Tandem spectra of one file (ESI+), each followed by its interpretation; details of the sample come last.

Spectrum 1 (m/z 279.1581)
149.0228:100 (C8H5O3+)
Interpretation: Tentatively Dibutyl phthalate, CCCCOC(=O)c1ccccc1C(=O)OCCCC or a related isomer (C16H22O4, [M+H]+). Class: Benzene and substituted derivatives. Retention 77.3 min.
Candidates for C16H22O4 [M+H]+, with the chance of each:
  Dibutyl phthalate, CCCCOC(=O)c1ccccc1C(=O)OCCCC: 0.52
  Diisobutyl phthalate, CC(C)COC(=O)c1ccccc1C(=O)OCC(C)C: 0.07
  MEHP, CCCCC(CC)COC(=O)c1ccccc1C(=O)O: 0.05
  something else: 0.36

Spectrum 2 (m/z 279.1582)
149.0228:100 (C8H5O3+)
109.1010:2
Interpretation: Tentatively Dibutyl phthalate, CCCCOC(=O)c1ccccc1C(=O)OCCCC or a related isomer (C16H22O4, [M+H]+). Class: Benzene and substituted derivatives. Retention 81.5 min.
Candidates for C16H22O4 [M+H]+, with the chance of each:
  Dibutyl phthalate, CCCCOC(=O)c1ccccc1C(=O)OCCCC: 0.52
  Diisobutyl phthalate, CC(C)COC(=O)c1ccccc1C(=O)OCC(C)C: 0.07
  MEHP, CCCCC(CC)COC(=O)c1ccccc1C(=O)O: 0.05
  something else: 0.36

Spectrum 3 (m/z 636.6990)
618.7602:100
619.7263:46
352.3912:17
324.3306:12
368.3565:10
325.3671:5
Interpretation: Tentative composition C43H90NO+. Retention 81.7 min.

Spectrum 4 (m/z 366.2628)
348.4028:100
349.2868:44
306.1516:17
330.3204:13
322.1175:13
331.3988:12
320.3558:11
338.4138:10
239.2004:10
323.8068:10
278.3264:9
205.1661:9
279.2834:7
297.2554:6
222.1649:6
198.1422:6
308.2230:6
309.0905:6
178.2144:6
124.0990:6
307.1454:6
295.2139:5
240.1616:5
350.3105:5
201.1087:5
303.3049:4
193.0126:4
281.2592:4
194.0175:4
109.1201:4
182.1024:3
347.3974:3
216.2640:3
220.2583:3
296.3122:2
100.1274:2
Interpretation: Tentative composition C21H36NO4+. Much of the strong signal is not assigned to this ion. Retention 83.4 min.

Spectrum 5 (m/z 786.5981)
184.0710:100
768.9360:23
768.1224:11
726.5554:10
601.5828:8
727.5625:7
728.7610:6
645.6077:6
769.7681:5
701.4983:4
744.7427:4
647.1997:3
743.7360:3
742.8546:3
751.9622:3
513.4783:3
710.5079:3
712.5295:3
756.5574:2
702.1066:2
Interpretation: Tentative composition C44H85NO8P+. Retention 84.8 min.

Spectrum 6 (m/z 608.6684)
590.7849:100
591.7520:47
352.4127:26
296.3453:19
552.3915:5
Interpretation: Likely inorganic or metal-containing ion. Retention 84.8 min.

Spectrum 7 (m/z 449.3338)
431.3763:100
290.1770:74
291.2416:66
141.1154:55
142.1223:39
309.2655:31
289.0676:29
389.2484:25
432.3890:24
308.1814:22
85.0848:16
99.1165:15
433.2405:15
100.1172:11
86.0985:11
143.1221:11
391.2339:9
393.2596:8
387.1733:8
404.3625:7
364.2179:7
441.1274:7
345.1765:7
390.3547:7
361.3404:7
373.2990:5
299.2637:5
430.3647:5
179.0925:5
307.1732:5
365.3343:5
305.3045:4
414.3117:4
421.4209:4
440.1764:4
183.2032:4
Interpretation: By mass alone: 142.1223 C8H16NO+, 99.1165 C7H15+. Retention 86.2 min.

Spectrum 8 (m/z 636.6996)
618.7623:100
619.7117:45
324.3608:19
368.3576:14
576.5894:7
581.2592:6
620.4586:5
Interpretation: Tentative composition C43H90NO+. Retention 87.2 min.

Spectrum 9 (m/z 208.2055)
208.2053:100 (precursor)
166.1585:1 (C11H20N+ (loss of C3H6))
206.1899:1
124.1119:1 (C8H14N+ (loss of C6H12))
Interpretation: Ion C14H26N+, likely [M+H]+ of C14H25N; structure open. Retention 87.4 min.

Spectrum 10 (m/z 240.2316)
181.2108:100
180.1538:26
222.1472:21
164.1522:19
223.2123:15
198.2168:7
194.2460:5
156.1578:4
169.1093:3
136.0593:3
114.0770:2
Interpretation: Tentative composition C15H30NO+. This scan alone may not settle the call. Much of the strong signal is not assigned to this ion. Retention 90.0 min.

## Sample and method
Species: Homo sapiens
MS platform: LTQ Orbitrap Velos
Preparation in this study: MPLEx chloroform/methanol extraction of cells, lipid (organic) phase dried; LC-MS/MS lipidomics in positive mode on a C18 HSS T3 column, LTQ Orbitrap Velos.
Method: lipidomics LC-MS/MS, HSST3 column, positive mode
Time: 24 h
Treatment: mock infection (control)
Material: primary lung fibroblasts
Data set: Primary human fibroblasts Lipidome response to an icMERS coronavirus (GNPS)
